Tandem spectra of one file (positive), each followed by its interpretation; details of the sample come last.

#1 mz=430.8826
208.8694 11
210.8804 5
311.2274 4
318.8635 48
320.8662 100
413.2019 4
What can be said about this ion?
Likely inorganic or metal-containing ion. This scan alone may not settle the call. Elutes at 87.9 min.

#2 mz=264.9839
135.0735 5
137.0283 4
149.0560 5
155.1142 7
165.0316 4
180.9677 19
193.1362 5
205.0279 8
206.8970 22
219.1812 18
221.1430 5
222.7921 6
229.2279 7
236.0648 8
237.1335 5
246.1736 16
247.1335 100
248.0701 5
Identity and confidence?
Likely inorganic or metal-containing ion. This scan alone may not settle the call. Elutes at 87.9 min.

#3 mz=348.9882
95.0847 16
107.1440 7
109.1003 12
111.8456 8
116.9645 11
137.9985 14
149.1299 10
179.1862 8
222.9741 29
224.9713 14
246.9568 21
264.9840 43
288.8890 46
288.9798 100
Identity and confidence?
Likely inorganic or metal-containing ion. Elutes at 88.0 min.

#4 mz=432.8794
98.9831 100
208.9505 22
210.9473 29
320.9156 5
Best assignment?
Likely inorganic or metal-containing ion. Elutes at 88.1 min.

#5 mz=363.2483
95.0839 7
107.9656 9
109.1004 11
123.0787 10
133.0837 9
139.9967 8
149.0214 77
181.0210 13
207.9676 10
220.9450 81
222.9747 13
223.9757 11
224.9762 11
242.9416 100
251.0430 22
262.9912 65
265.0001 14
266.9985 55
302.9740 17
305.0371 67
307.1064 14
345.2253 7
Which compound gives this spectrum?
By mass alone: 109.1004 C8H13+. Elutes at 88.2 min.

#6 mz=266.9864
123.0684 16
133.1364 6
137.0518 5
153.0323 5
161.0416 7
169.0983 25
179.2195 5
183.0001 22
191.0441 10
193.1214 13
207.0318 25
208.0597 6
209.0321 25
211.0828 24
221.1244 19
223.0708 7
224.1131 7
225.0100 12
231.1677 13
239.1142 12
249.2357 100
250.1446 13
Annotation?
Likely inorganic or metal-containing ion. This scan alone may not settle the call. Elutes at 88.6 min.

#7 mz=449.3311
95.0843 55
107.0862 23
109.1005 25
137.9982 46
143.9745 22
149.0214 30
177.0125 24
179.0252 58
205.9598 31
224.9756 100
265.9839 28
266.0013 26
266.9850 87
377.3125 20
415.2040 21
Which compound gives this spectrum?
By mass alone: 109.1005 C8H13+, 107.0862 C8H11+. Elutes at 88.6 min.

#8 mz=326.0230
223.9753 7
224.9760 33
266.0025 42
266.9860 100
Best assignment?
Likely inorganic or metal-containing ion. Elutes at 88.8 min.

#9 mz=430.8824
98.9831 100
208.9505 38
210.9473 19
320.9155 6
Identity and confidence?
Likely inorganic or metal-containing ion. Elutes at 89.0 min.

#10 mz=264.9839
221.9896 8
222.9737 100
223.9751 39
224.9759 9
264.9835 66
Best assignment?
Likely inorganic or metal-containing ion. Elutes at 89.0 min.

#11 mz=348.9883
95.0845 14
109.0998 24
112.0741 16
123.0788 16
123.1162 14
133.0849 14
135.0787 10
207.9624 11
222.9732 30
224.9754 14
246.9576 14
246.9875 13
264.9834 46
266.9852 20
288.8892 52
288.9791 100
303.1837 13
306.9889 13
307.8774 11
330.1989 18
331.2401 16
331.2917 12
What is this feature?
Likely inorganic or metal-containing ion. Elutes at 89.1 min.

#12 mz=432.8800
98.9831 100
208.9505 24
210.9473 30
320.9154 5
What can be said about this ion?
Likely inorganic or metal-containing ion. Elutes at 89.2 min.

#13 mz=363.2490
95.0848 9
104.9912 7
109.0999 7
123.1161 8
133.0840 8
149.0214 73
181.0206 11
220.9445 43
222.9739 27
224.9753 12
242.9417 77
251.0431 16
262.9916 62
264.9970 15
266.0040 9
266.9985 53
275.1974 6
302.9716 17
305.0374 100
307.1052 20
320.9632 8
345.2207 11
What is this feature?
By mass alone: 123.1161 C9H15+, 95.0848 C7H11+. Elutes at 89.3 min.

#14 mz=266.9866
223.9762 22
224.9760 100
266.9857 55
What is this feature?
Likely inorganic or metal-containing ion. Elutes at 89.6 min.

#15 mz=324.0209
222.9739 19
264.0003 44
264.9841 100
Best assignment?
Tentative formulas, best first: C18H8ClFNO2+ 0.62; C10H14NO7S2+ 0.23. The first would be C18H7ClFNO2 as [M+H]+. Losses from the precursor: C2H4O2 to 264.0003. Elutes at 89.8 min.

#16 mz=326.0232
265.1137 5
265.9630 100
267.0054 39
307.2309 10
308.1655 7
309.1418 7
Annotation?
Likely inorganic or metal-containing ion. This scan alone may not settle the call. Elutes at 90.0 min.

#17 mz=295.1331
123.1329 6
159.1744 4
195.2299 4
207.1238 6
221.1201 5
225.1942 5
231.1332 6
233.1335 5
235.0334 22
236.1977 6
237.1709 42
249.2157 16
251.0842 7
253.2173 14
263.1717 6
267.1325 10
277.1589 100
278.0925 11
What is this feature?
Best ion formula, uncertain: C19H19O3+. This scan alone may not settle the call. Much of the strong signal is not assigned to this ion. Elutes at 90.1 min.

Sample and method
Organism: Homo sapiens
MS platform: LTQ Orbitrap Velos
Time: 24 h
Material: cultured lung cells, lipid extract
Method: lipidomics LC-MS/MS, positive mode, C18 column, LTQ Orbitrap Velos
Strain: Calu-3
Extract: MPLEx chloroform/methanol, organic phase (lipids)
Treatment: mock infection
Study: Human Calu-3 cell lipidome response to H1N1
Keywords: omics, lipidomics, H7N9
Accession: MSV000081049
